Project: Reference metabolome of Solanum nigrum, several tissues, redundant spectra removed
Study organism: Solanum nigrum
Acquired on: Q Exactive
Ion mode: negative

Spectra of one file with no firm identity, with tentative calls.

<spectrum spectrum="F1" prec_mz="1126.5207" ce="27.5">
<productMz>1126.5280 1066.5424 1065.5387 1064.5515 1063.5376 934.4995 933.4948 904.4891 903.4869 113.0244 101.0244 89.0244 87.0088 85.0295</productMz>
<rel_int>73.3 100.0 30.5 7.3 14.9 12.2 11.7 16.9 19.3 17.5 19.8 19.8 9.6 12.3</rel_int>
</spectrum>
By mass alone: 113.0244 C5H5O3-, 101.0244 C4H5O3-, 89.0244 C3H5O3-, 87.0088 C3H3O3-, 85.0295 C4H5O2-. No formula scored well. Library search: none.

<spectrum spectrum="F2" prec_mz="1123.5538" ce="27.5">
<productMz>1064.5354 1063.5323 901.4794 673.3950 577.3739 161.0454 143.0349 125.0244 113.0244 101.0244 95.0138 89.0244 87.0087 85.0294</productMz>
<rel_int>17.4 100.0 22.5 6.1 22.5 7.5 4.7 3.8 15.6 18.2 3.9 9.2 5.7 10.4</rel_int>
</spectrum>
Ion C53H87O25-, likely [M+CH3COO]- of C51H84O23; structure open.

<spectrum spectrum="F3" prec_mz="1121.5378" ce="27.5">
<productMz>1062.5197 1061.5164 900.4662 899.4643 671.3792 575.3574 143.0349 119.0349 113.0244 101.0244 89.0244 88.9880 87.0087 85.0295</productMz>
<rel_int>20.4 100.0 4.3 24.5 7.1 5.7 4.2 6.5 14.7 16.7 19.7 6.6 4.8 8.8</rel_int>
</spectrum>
Ion formula probably C53H85O25-.

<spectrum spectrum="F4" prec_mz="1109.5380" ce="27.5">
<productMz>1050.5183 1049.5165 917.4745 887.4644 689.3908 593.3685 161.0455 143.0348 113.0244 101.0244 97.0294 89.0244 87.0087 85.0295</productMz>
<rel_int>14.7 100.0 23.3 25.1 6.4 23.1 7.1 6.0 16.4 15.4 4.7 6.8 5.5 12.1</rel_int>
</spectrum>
Ion formula C52H85O25-; adduct and structure open.

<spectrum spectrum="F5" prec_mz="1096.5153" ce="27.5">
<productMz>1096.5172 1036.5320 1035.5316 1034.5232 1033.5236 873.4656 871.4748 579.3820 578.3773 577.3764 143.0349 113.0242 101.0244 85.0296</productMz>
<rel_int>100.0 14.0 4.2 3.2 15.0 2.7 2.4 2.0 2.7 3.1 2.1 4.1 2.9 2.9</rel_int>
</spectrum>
By mass alone: 101.0244 C4H5O3-, 85.0296 C4H5O2-. No formula scored well. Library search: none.

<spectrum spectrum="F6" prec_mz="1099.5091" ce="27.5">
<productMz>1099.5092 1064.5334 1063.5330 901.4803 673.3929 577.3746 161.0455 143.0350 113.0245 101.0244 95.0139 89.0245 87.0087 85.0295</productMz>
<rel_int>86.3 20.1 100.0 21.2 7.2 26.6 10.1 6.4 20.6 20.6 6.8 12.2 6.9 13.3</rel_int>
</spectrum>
Precursor loses HCl to 1063.5330. By mass alone: 113.0245 C5H5O3-, 101.0244 C4H5O3-, 95.0139 C5H3O2-, 89.0245 C3H5O3-, 87.0087 C3H3O3-, 85.0295 C4H5O2-. No formula scored well. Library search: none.

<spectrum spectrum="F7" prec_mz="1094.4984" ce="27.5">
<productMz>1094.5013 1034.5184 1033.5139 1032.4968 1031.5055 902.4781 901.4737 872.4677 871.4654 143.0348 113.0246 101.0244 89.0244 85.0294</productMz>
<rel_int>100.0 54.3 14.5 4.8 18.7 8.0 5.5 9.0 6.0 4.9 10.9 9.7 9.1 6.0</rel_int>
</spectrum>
By mass alone: 113.0246 C5H5O3-, 101.0244 C4H5O3-, 89.0244 C3H5O3-, 85.0294 C4H5O2-. No formula scored well. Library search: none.

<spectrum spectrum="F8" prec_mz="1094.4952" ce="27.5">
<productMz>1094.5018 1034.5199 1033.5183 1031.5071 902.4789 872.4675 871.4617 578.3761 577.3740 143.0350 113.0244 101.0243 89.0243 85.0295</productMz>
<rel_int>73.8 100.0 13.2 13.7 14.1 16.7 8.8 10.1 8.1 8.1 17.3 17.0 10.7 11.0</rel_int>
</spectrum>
By mass alone: 113.0244 C5H5O3-, 101.0243 C4H5O3-, 89.0243 C3H5O3-, 85.0295 C4H5O2-. No formula scored well. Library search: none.

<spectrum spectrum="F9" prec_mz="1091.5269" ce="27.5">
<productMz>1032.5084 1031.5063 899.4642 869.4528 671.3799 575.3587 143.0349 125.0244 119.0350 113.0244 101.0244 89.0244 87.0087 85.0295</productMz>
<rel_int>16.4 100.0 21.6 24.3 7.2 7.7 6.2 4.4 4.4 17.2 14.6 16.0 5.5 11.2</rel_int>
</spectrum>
Ion C52H83O24-, likely [M+CH3COO]- of C50H80O22; structure open.
Peak assignments: 1031.5063: C50H79O22-; 899.4642: C45H71O18-; 671.3799: C38H55O10-; 143.0349: C6H7O4-; 125.0244: C6H5O3-; 119.0350: C4H7O4-; 113.0244: C5H5O3-; 101.0244: C4H5O3-; 89.0244: C3H5O3-; 87.0087: C3H3O3-; 85.0295: C4H5O2-

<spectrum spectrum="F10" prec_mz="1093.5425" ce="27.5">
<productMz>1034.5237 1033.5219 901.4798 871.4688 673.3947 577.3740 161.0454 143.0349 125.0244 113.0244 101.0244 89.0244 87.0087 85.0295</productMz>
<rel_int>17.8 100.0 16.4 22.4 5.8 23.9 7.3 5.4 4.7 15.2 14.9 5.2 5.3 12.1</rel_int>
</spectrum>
Ion C52H85O24-, likely [M+CH3COO]- of C50H82O22; structure open.

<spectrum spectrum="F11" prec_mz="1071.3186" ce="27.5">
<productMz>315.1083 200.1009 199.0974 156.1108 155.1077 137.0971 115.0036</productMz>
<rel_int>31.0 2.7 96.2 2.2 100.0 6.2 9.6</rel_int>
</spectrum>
By mass alone: 155.1077 C9H15O2-, 137.0971 C9H13O-, 115.0036 C4H3O4-. No formula scored well. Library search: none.

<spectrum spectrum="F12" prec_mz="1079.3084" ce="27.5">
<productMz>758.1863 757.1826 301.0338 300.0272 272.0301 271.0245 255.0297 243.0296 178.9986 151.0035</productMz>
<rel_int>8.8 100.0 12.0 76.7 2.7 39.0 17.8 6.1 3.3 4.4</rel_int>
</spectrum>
Ion C45H59O30-, likely [M+CH3COO]- of C43H56O28; structure open.

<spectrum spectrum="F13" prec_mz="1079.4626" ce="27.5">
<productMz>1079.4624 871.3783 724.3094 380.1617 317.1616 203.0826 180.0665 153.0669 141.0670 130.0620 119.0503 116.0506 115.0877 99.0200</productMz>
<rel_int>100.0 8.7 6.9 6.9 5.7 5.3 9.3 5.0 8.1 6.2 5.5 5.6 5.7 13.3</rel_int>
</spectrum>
By mass alone: 153.0669 C7H9N2O2-, 141.0670 C6H9N2O2-, 116.0506 C8H6N-, 115.0877 C5H11N2O-, 99.0200 C3H3N2O2-. No formula scored well. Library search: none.

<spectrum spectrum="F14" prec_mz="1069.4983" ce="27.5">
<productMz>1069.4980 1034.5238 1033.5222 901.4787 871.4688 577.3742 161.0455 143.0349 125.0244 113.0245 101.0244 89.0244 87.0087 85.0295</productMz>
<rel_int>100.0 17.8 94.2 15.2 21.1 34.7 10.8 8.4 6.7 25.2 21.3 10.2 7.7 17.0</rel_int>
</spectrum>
Ion C50H82ClO22-, likely [M+Cl]- of C50H82O22; structure open. Class: Steroids and steroid derivatives.
Ranked candidates for C50H82O22 [M+Cl]-: Degalactotigonin, CC1CCC2(OC1)OC1CC3C4CCC5CC(OC6OC(CO)C(OC7OC(CO)C(O)C(OC8OCC(O)C(O)C8O)C7OC7OC(CO)C(O)C(O)C7O)C(O)C6O)CCC5(C)C4CCC3(C)C1C2C, p=7%; Dongnoside E, CC1CCC2(OC1)OC1CC3C4CCC5CC(OC6OC(CO)C(OC7OC(CO)C(O)C(OC8OC(CO)C(O)C(O)C8O)C7OC7OCC(O)C(O)C7O)C(O)C6O)CCC5(C)C4CCC3(C)C1C2C, p=5%; something else, p=88%
Peak assignments: 1069.4980: C50H82ClO22- (precursor); 1033.5222: C50H81O22-; 871.4688: C38H76ClO19-; 161.0455: C6H9O5-; 143.0349: C6H7O4-; 125.0244: C6H5O3-; 113.0245: C5H5O3-; 101.0244: C4H5O3-; 89.0244: C3H5O3-; 87.0087: C3H3O3-; 85.0295: C4H5O2-

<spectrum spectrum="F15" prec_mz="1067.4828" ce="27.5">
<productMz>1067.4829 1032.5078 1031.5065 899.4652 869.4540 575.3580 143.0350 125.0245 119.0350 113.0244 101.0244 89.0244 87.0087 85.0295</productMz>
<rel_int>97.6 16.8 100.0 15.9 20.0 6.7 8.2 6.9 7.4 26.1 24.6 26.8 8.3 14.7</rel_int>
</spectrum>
[M+Cl]- of C50H80O22; a weak lead is CC1CCC2(OC1)OC1CC3C4CC=C5CC(OC6OC(CO)C(OC7OC(CO)C(O)C(OC8OCC(O)C(O)C8O)C7O)C(O)C6OC6OC(CO)C(O)C(O)C6O)CCC5(C)C4CCC3(C)C1C2C or something close to it. Class: Steroids and steroid derivatives.
Ranked candidates for C50H80O22 [M+Cl]-: CC1CCC2(OC1)OC1CC3C4CC=C5CC(OC6OC(CO)C(OC7OC(CO)C(O)C(OC8OCC(O)C(O)C8O)C7OC7OC(CO)C(O)C(O)C7O)C(O)C6O)CCC5(C)C4CCC3(C)C1C2C, p=11%; CC1CCC2(OC1)OC1CC3C4CC=C5CC(OC6OC(CO)C(OC7OC(CO)C(O)C(OC8OCC(O)C(O)C8O)C7O)C(O)C6OC6OC(CO)C(O)C(O)C6O)CCC5(C)C4CCC3(C)C1C2C, p=5%; something else, p=84%
Peak assignments: 1067.4829: C50H80ClO22- (precursor); 1031.5065: C50H79O22-; 143.0350: C6H7O4-; 125.0245: C6H5O3-; 119.0350: C4H7O4-; 113.0244: C5H5O3-; 101.0244: C4H5O3-; 89.0244: C3H5O3-; 87.0087: C3H3O3-; 85.0295: C4H5O2-

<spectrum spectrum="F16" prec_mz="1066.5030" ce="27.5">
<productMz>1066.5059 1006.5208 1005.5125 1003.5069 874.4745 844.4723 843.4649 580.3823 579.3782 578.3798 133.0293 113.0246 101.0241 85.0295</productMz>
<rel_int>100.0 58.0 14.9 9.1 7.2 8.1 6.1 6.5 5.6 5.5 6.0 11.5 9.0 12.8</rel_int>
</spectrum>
By mass alone: 113.0246 C5H5O3-, 85.0295 C4H5O2-. No formula scored well. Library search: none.

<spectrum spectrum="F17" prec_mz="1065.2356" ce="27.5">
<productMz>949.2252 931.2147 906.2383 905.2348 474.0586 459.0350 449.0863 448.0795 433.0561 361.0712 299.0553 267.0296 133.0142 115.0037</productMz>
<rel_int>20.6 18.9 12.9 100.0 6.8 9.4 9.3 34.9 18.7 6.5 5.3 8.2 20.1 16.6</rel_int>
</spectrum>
Ion formula probably C46H49O29-.

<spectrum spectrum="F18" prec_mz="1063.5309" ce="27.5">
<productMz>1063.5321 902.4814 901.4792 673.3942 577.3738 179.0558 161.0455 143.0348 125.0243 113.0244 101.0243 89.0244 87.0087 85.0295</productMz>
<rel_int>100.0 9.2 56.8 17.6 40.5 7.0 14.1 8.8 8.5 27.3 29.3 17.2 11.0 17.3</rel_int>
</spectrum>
Ion formula probably C51H83O23-. Class: Steroids and steroid derivatives.
Peak assignments: 1063.5321: C51H83O23- (precursor); 179.0558: C6H11O6-; 161.0455: C6H9O5-; 143.0348: C6H7O4-; 125.0243: C6H5O3-; 113.0244: C5H5O3-; 101.0243: C4H5O3-; 89.0244: C3H5O3-; 87.0087: C3H3O3-; 85.0295: C4H5O2-

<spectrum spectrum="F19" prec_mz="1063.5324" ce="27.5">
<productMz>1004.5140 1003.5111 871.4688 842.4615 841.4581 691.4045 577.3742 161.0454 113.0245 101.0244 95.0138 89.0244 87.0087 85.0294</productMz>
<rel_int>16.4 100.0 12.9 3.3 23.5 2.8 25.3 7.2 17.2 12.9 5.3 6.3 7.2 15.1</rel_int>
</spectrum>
Ion C51H83O23-, likely [M+CH3COO]- of C49H80O21; structure open.

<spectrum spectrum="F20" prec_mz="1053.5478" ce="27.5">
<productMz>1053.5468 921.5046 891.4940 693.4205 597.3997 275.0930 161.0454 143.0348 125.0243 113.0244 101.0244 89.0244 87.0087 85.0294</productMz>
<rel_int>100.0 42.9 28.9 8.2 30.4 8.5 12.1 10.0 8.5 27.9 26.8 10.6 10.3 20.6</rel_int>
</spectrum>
Ion formula probably C50H85O23-. Class: Steroids and steroid derivatives.
Peak assignments: 1053.5468: C50H85O23- (precursor); 275.0930: C15H15O5-; 161.0454: C6H9O5-; 143.0348: C6H7O4-; 125.0243: C6H5O3-; 113.0244: C5H5O3-; 101.0244: C4H5O3-; 89.0244: C3H5O3-; 87.0087: C3H3O3-; 85.0294: C4H5O2-

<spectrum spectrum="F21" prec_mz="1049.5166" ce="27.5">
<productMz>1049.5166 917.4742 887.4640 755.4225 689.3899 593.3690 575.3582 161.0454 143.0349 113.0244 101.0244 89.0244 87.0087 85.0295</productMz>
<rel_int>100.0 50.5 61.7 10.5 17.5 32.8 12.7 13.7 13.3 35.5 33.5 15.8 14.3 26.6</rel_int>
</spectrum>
Ion formula C50H81O23-; adduct and structure open.
Peak assignments: 1049.5166: C50H81O23- (precursor); 755.4225: C39H63O14-; 161.0454: C6H9O5-; 143.0349: C6H7O4-; 113.0244: C5H5O3-; 101.0244: C4H5O3-; 89.0244: C3H5O3-; 87.0087: C3H3O3-; 85.0295: C4H5O2-

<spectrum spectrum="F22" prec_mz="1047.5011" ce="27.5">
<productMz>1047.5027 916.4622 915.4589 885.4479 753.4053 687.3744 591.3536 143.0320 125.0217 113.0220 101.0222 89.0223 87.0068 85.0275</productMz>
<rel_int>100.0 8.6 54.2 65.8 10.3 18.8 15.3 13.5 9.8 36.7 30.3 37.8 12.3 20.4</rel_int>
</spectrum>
Ion formula C50H79O23-; adduct and structure open.

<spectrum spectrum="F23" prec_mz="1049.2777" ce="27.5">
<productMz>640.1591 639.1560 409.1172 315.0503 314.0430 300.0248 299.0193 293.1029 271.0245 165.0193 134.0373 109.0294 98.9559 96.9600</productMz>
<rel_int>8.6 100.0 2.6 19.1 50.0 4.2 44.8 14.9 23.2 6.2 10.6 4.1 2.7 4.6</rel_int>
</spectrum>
Ion formula probably C47H53O27-.

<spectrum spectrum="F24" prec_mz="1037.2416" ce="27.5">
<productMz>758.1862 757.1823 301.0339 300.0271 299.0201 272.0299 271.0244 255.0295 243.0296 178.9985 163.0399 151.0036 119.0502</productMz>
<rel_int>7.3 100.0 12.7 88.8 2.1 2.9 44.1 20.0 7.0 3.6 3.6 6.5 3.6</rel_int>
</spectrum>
Ion C45H49O28-, likely [M+CH3COO]- of C43H46O26; structure open.

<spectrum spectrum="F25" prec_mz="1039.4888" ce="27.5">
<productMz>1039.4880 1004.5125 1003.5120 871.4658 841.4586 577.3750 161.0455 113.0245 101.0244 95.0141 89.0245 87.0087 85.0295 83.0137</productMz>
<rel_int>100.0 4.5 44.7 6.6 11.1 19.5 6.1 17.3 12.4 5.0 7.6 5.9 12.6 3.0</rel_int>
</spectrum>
Ion formula probably C49H80ClO21-.
Peak assignments: 1039.4880: C49H80ClO21- (precursor); 1003.5120: C49H79O21-; 871.4658: C45H72ClO14-; 841.4586: C37H74ClO18-; 577.3750: C33H53O8-; 161.0455: C6H9O5-; 113.0245: C5H5O3-; 101.0244: C4H5O3-; 95.0141: C5H3O2-; 89.0245: C3H5O3-; 87.0087: C3H3O3-; 85.0295: C4H5O2-; 83.0137: C4H3O2-

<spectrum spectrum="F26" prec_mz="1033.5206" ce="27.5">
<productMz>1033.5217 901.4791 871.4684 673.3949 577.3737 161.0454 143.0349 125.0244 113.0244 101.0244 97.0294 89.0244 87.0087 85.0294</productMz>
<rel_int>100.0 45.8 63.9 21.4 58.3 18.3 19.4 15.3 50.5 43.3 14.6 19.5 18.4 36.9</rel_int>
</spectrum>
Ion formula C50H81O22-; adduct and structure open. Class: Steroids and steroid derivatives.
Peak assignments: 1033.5217: C50H81O22- (precursor); 161.0454: C6H9O5-; 143.0349: C6H7O4-; 125.0244: C6H5O3-; 113.0244: C5H5O3-; 101.0244: C4H5O3-; 97.0294: C5H5O2-; 89.0244: C3H5O3-; 87.0087: C3H3O3-; 85.0294: C4H5O2-

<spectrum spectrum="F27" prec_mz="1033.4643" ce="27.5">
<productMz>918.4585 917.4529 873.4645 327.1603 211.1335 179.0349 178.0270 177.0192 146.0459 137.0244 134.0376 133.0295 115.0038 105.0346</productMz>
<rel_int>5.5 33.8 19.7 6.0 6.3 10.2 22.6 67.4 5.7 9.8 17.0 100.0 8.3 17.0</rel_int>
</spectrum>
By mass alone: 137.0244 C7H5O3-, 115.0038 C4H3O4-. No formula scored well. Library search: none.

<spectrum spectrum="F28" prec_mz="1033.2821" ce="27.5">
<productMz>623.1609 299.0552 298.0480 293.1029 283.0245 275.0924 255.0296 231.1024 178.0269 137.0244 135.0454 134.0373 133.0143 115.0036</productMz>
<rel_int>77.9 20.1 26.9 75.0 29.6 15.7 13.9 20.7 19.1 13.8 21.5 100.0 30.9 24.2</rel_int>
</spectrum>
Ion formula probably C47H53O26-.
Peak assignments: 275.0924: C15H15O5-; 231.1024: C14H15O3-; 178.0269: C9H6O4-•; 137.0244: C7H5O3-; 135.0454: C8H7O2-; 134.0373: C8H6O2-•; 133.0143: C4H5O5-; 115.0036: C4H3O4-

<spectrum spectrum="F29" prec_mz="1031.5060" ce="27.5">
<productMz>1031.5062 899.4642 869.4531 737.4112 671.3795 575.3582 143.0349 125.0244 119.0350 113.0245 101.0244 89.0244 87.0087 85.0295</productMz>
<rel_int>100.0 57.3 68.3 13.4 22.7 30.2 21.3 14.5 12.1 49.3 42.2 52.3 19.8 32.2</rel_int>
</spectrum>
Ion formula C50H79O22-; adduct and structure open. Class: Steroids and steroid derivatives.
Peak assignments: 1031.5062: C50H79O22- (precursor); 899.4642: C45H71O18-; 143.0349: C6H7O4-; 125.0244: C6H5O3-; 119.0350: C4H7O4-; 113.0245: C5H5O3-; 101.0244: C4H5O3-; 89.0244: C3H5O3-; 87.0087: C3H3O3-; 85.0295: C4H5O2-
